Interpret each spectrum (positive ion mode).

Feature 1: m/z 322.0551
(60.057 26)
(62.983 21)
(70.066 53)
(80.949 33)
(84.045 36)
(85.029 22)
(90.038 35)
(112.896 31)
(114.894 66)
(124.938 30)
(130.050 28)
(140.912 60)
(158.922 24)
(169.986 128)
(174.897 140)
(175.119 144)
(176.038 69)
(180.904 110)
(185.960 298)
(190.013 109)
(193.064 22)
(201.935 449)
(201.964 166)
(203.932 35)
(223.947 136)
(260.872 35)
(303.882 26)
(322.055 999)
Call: Reads as inorganic or metal-containing ion. Confidence 0.80. tR 0.3 min.

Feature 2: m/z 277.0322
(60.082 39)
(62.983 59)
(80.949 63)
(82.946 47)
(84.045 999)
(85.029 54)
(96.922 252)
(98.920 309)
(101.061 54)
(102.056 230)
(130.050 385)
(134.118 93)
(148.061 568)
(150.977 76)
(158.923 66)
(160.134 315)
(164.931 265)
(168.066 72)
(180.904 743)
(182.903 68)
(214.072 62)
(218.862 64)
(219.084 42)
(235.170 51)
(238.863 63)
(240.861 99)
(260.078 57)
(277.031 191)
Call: Reads as inorganic or metal-containing ion. Confidence 0.80. tR 0.3 min.

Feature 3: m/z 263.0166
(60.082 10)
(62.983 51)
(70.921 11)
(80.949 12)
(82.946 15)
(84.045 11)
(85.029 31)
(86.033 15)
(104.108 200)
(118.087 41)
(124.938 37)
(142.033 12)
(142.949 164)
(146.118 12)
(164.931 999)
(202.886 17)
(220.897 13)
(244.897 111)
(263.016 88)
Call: Reads as inorganic or metal-containing ion. This scan alone may not settle the call. Confidence 0.78. tR 0.3 min.

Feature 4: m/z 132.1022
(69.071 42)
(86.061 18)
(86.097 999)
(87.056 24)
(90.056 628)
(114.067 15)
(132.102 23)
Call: Tentatively Leucine, CC(C)CC(N)C(=O)O or a related isomer (C6H13NO2, [M+H]+). Likely class: Carboxylic acids and derivatives. Confidence 0.55. tR 0.3 min.
Assigned peaks: 69.071 C5H9+ (CH5NO2 lost); 86.097 C5H12N+ (CH2O2 lost); 90.056 C3H8NO2+ (C3H6 lost); 132.102 C6H14NO2+ (precursor)
Ranked candidates for C6H13NO2 [M+H]+: Leucine, CC(C)CC(N)C(=O)O (55%); Isoleucine, CCC(C)C(N)C(=O)O (6%); none of these (39%)

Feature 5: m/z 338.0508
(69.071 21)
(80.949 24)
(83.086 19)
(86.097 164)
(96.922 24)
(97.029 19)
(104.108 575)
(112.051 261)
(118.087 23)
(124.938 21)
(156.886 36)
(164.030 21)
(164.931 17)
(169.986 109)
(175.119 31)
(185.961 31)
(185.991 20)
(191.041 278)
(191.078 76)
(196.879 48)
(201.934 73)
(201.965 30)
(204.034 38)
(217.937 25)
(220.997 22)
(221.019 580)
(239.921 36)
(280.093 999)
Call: Small ions: 112.051 C4H6N3O+, 104.108 C5H14NO+, 86.097 C5H12N+. tR 0.3 min.

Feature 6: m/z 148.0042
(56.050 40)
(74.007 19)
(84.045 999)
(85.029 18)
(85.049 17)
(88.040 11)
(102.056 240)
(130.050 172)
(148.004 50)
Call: Ion formula probably C2H7NNaO3S+. Another ion of the same compound would help confirm this. Much of the strong signal is not assigned to this ion. tR 0.3 min.

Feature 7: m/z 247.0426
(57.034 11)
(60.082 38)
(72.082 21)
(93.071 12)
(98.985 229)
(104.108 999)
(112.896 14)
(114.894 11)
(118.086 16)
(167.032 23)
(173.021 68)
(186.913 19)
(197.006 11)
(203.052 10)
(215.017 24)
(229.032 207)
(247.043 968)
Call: Ion formula probably C7H12NaO8+. tR 0.3 min.

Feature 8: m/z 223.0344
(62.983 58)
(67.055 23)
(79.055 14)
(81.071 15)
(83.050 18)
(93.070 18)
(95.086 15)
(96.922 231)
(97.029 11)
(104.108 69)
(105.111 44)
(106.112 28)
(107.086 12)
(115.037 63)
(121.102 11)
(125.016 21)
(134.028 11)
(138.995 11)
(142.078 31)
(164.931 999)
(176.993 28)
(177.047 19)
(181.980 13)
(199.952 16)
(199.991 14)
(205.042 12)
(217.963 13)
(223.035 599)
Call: Ion formula probably C5H13NaO6P+. The call may need more than this one scan. Much of the strong signal is not assigned to this ion. tR 0.3 min.

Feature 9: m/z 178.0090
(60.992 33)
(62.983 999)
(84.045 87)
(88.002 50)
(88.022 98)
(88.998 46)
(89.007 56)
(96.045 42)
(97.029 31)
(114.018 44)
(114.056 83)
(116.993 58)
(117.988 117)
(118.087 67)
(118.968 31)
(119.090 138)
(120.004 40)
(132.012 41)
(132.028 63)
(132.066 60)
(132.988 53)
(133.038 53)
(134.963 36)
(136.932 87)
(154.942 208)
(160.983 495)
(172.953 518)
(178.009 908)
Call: Reads as inorganic or metal-containing ion. This scan alone may not settle the call. Confidence 0.78. tR 0.4 min.

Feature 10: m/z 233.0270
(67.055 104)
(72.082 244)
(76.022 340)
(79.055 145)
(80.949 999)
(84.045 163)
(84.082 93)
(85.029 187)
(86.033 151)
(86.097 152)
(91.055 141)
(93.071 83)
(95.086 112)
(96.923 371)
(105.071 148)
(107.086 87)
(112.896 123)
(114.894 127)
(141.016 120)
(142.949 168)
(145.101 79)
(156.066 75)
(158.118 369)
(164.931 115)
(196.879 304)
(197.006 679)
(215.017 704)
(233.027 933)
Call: Mass differences fit H2O to 215.017, 2 H2O to 197.006. Small ions: 91.055 C7H7+, 79.055 C6H7+. tR 0.4 min.

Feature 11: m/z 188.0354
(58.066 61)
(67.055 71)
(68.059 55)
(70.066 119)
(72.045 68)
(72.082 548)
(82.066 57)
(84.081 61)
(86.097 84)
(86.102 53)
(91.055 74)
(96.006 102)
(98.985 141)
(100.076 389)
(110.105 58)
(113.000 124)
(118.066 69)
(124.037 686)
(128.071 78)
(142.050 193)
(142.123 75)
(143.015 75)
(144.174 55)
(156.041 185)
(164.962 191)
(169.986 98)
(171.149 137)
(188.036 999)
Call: [M+Na]+ of C5H11NO3S; best candidate, uncertain: Methionine sulfoxide, C[S+]([O-])CCC(N)C(=O)O. Confidence 0.63. tR 0.4 min.
Assigned peaks: 58.066 C3H8N+ (C2H3NaO3S lost); 67.055 C5H7+ (H4NNaO3S lost); 70.066 C4H8N+ (CH3NaO3S lost); 72.045 C3H6NO+ (C2H5NaO2S lost); 72.082 C4H10N+ (CHNaO3S lost); 82.066 C5H8N+ (H3NaO3S lost); 84.081 C5H10N+ (HNaO3S lost); 96.006 C2H3NNaO2+ (C3H8OS lost); 100.076 C5H10NO+ (HNaO2S lost); 124.037 C4H7NNaO2+ (CH4OS lost); 143.015 C4H8NaO2S+ (CH3NO lost); 188.036 C5H11NNaO3S+ (precursor)
Ranked candidates for C5H11NO3S [M+Na]+: Methionine sulfoxide, C[S+]([O-])CCC(N)C(=O)O (63%); none of these (37%)

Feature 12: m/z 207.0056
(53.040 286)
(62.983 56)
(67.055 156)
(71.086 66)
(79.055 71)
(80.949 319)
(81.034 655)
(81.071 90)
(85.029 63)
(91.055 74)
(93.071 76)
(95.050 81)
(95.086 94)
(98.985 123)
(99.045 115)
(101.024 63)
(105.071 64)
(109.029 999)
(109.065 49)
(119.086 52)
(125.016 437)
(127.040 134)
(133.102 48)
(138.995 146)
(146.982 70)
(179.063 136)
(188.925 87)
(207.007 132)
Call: Ion formula probably C6H8O6P+. Another ion of the same compound would help confirm this. Confidence 0.66. tR 0.4 min.
Assigned peaks: 53.040 C4H5+ (C2H3O6P lost); 67.055 C5H7+ (CHO6P lost); 81.034 C5H5O+ (CH3O5P lost); 85.029 C4H5O2+ (C2H3O4P lost); 95.050 C6H7O+ (HO5P lost); 98.985 H4O4P+ (C6H4O2 lost); 99.045 C5H7O2+ (CHO4P lost); 101.024 C4H5O3+ (C2H3O3P lost); 109.029 C6H5O2+ (H3PO4 lost); 127.040 C6H7O3+ (HPO3 lost); 207.007 C6H8O6P+ (precursor)

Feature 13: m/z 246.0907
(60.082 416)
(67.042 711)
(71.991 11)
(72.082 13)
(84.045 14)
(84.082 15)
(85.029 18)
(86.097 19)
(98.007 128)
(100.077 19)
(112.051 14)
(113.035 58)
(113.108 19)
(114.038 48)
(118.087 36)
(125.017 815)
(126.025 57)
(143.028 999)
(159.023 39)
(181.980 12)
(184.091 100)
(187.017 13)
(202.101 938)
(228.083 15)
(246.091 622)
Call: Tentatively C[N+](C)(C)C(Cc1cnc(SO)[nH]1)C(=O)O or a related isomer (C9H16N3O3S, [M]+). Likely class: Carboxylic acids and derivatives. Confidence 0.51. tR 0.4 min.
Assigned peaks: 60.082 C3H10N+ (C6H6N2O3S lost); 98.007 C4H4NS+ (C5H12N2O3 lost); 113.035 C4H5N2O2+ (C5H11NOS lost); 114.038 C5H8NS+ (C4H8N2O3 lost); 125.017 C5H5N2S+ (C4H11NO3 lost); 143.028 C5H7N2OS+ (C4H9NO2 lost); 184.091 C8H14N3S+ (CH2O3 lost); 202.101 C8H16N3OS+ (CO2 lost); 246.091 C9H16N3O3S+ (precursor)
Ranked candidates: C[N+](C)(C)C(C(=O)[O-])C(O)c1c[nH]c(=S)[nH]1 as [M+H]+ (27%); C[N+](C)(C)C(Cc1cnc(SO)[nH]1)C(=O)O as [M]+ (21%); none of these (52%)

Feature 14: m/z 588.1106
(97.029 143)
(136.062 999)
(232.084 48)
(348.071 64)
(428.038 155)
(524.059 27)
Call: Likely CCOC1OC(COP(=O)(O)OP(=O)(O)OCC2OC(n3cnc4c(N)ncnc43)C(O)C2O)C(O)C1O or a close isomer (C17H27N5O14P2, [M+H]+). Likely class: Purine nucleotides. Confidence 0.70. tR 0.4 min.
Assigned peaks: 97.029 C5H5O2+
Ranked candidates for C17H27N5O14P2 [M+H]+: CCOC1OC(COP(=O)(O)OP(=O)(O)OCC2OC(n3cnc4c(N)ncnc43)C(O)C2O)C(O)C1O (70%); none of these (30%)

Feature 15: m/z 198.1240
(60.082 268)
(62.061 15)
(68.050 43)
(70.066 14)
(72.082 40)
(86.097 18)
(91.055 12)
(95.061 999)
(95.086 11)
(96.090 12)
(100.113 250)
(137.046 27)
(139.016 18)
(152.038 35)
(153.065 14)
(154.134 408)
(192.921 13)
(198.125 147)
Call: [M+H]+ of C9H15N3O2; best candidate, uncertain: Hercynine, C[N+](C)(C)C(Cc1cnc[nH]1)C(=O)[O-]. Likely class: Carboxylic acids and derivatives. Confidence 0.70. tR 0.4 min.
Assigned peaks: 60.082 C3H10N+ (C6H6N2O2 lost); 68.050 C4H6N+ (C5H10N2O2 lost); 72.082 C4H10N+ (C5H6N2O2 lost); 95.061 C5H7N2+ (C4H9NO2 lost); 100.113 C6H14N+ (C3H2N2O2 lost); 154.134 C8H16N3+ (CO2 lost); 198.125 C9H16N3O2+ (precursor)
Ranked candidates for C9H15N3O2 [M+H]+: Hercynine, C[N+](C)(C)C(Cc1cnc[nH]1)C(=O)[O-] (70%); none of these (30%)

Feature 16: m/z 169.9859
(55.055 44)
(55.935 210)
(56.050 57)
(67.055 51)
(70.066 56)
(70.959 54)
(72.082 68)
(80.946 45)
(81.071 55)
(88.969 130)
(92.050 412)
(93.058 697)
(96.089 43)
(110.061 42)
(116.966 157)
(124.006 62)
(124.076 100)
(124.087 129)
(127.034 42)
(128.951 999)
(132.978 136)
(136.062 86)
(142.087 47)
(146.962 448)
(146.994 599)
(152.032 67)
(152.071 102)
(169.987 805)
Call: Not annotated. tR 0.5 min.

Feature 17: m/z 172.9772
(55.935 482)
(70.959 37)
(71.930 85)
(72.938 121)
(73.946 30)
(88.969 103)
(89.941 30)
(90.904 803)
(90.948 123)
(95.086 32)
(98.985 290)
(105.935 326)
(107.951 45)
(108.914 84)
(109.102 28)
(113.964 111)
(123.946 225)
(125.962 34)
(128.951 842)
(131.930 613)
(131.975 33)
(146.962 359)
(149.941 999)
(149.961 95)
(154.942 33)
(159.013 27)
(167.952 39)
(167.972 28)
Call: Reads as inorganic or metal-containing ion. Confidence 0.80. tR 0.5 min.

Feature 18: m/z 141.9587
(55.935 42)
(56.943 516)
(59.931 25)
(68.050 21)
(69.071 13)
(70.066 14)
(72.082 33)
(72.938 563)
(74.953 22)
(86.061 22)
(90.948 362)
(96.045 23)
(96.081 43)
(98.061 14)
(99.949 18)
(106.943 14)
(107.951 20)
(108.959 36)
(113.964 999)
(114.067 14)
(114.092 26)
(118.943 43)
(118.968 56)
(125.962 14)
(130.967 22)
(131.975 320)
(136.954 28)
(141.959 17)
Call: Reads as inorganic or metal-containing ion. Confidence 0.80. tR 0.5 min.

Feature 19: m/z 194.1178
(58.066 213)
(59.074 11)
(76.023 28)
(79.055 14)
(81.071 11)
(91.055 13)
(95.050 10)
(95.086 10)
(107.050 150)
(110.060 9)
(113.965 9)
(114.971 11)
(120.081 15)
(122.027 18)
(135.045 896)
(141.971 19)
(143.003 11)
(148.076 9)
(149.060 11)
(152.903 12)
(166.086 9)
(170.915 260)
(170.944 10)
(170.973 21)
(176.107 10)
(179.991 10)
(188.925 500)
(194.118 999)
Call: Tentatively (4-carboxyphenyl)methyl-trimethylazanium, C[N+](C)(C)Cc1ccc(C(=O)O)cc1 or a related isomer (C11H16NO2, [M]+). Confidence 0.51. tR 0.5 min.
Assigned peaks: 58.066 C3H8N+ (C8H8O2 lost); 107.050 C7H7O+ (C4H9NO lost); 135.045 C8H7O2+ (C3H9N lost); 194.118 C11H16NO2+ (precursor)
Ranked candidates for C11H16NO2 [M]+: (4-carboxyphenyl)methyl-trimethylazanium, C[N+](C)(C)Cc1ccc(C(=O)O)cc1 (46%); (3-carboxyphenyl)methyl-trimethylazanium, C[N+](C)(C)Cc1cccc(C(=O)O)c1 (3%); none of these (51%)

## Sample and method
Sample origin: Mus musculus
Instrument: Q Exactive Plus
Study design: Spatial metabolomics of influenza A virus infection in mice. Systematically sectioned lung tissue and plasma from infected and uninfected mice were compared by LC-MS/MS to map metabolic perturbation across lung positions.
Sample metadata: extract: methanol-water then dichloromethane-methanol; material: lung tissue; treatment: uninfected control; health: healthy; method: C8 reverse phase, positive polarity, ddMS2, Q Exactive Plus; latitude and longitude as deposited: 35.19 N, 97.44 W
Project: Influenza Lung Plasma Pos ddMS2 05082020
